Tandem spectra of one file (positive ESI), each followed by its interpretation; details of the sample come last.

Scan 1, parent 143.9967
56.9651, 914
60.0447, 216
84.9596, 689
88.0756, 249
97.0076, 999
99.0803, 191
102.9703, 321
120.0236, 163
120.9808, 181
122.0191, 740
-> No annotation. Observed at 198 s.

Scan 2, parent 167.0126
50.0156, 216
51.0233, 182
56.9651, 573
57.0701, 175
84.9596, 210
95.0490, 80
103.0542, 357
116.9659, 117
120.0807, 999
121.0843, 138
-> Reads as inorganic or metal-containing ion. A better scan would help confirm this. Confidence 0.78. Observed at 196 s.

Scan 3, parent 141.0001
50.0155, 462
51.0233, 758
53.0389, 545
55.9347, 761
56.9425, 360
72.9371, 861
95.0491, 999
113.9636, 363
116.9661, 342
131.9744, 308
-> The ion is C6H5O2S+. Much of the strong signal is not assigned to this ion. Observed at 196 s.

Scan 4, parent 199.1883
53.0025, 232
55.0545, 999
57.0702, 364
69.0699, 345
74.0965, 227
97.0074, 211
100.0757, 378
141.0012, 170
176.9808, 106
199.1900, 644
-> Low-mass fragments fit 74.0965 C4H12N+. Observed at 198 s.

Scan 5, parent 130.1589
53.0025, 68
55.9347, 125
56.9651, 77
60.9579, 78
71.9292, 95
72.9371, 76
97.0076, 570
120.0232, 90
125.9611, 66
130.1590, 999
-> Best ion formula, uncertain: C8H20N+. The call may need more than this one scan. Observed at 197 s.

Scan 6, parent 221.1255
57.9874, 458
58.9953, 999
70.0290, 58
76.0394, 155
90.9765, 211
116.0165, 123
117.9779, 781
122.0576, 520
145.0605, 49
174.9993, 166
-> Best ion formula, uncertain: C10H18N2NaO2+. This ion alone may not settle the call. Much of the strong signal is not assigned to this ion. Observed at 198 s.

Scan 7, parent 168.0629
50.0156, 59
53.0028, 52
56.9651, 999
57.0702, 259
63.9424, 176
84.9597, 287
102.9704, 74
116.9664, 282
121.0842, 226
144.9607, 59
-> The ion is C6H11NNaO3+. This ion alone may not settle the call. Much of the strong signal is not assigned to this ion. Observed at 196 s.

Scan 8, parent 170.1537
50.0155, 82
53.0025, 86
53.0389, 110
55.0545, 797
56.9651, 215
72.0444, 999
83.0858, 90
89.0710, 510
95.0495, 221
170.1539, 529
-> Likely formula C10H19NO ([M+H]+, ion C10H20NO+). Confidence 0.80. Observed at 195 s.
Peaks:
170.1539: C10H20NO+ precursor
83.0858: C6H11+ loss of C4H9NO
72.0444: C3H6NO+ loss of C7H14
55.0545: C4H7+ loss of C6H13NO
53.0389: C4H5+ loss of C6H15NO
53.0025: C3HO+ loss of C7H19N

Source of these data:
Source: Homo sapiens
Acquired on: Q Exactive
Study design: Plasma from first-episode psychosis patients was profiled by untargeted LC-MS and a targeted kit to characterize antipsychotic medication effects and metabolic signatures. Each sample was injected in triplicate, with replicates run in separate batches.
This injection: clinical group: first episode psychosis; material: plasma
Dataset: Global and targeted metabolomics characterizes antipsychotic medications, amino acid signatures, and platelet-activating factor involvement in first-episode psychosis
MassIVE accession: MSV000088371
